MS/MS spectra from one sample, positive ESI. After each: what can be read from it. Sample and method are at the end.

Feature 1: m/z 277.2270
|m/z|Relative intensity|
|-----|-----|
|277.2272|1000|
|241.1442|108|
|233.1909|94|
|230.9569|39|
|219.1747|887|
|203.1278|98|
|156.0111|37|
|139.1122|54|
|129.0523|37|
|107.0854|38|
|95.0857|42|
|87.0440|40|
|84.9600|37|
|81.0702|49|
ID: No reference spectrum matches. Tentative formulas, best first: C17H29N2O+, score 0.43. Low-mass fragments fit 139.1122 C9H15O+, 81.0702 C6H9+. Retention 8.0 min.

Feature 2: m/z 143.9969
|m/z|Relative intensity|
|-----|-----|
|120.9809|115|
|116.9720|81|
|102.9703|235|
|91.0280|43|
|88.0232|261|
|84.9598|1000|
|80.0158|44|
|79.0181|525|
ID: Reads as calcium adduct ion (CaC3H6NO3+). Retention 8.0 min.

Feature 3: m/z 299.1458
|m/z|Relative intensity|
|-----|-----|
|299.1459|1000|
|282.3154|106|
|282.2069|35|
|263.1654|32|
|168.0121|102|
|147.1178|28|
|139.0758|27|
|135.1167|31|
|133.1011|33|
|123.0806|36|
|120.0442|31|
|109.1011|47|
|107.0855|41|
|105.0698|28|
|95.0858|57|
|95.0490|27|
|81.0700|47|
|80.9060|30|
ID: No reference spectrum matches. No formula scored well. Low-mass fragments fit 147.1178 C11H15+, 135.1167 C10H15+, 133.1011 C10H13+, 109.1011 C8H13+, 107.0855 C8H11+, 105.0698 C8H9+, 95.0858 C7H11+, 81.0700 C6H9+. Retention 8.1 min.

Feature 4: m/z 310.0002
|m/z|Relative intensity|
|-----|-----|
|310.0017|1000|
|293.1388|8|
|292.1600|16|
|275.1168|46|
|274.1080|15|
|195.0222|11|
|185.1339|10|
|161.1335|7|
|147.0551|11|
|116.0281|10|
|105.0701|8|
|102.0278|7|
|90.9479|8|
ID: Tentative composition C10H10ClN3NaO3S+. Another ion of the same compound would help confirm this. Retention 8.1 min.

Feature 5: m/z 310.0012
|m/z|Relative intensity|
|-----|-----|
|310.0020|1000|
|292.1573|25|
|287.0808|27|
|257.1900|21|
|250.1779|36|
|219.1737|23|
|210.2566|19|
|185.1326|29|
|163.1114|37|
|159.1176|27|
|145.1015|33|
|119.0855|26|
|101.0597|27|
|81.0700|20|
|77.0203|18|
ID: Tentative composition C10H10ClN3NaO3S+. Another ion of the same compound would help confirm this. Retention 8.1 min.

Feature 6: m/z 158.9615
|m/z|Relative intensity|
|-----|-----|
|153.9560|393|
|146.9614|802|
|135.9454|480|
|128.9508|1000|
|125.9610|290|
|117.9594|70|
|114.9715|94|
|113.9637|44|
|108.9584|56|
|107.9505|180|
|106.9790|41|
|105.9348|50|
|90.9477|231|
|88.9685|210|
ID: Reads as inorganic or metal-containing ion. Retention 8.1 min.

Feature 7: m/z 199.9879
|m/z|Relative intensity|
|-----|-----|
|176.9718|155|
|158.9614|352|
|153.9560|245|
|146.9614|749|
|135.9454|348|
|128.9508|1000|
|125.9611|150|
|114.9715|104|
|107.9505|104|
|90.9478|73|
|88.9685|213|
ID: Reads as inorganic or metal-containing ion. Retention 8.2 min.

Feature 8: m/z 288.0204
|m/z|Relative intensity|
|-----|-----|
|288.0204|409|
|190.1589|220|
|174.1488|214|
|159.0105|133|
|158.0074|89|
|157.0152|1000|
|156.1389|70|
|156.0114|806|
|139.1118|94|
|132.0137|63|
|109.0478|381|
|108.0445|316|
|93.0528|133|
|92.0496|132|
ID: [M+H]+ of C10H10ClN3O3S; best candidate, uncertain: Cc1onc(NS(=O)(=O)c2ccc(N)cc2)c1Cl. Retention 8.2 min.
Ranked candidates for C10H10ClN3O3S [M+H]+: Cc1onc(NS(=O)(=O)c2ccc(N)cc2)c1Cl 0.63; not listed 0.37
Peak assignments: 288.0204 C10H11ClN3O3S+ precursor; 159.0105 C6H7O3S+ (C4H4ClN3 lost); 156.0114 C6H6NO2S+ (C4H5ClN2O lost); 108.0445 C6H6NO+ (C4H5ClN2O2S lost); 92.0496 C6H6N+ (C4H5ClN2O3S lost)
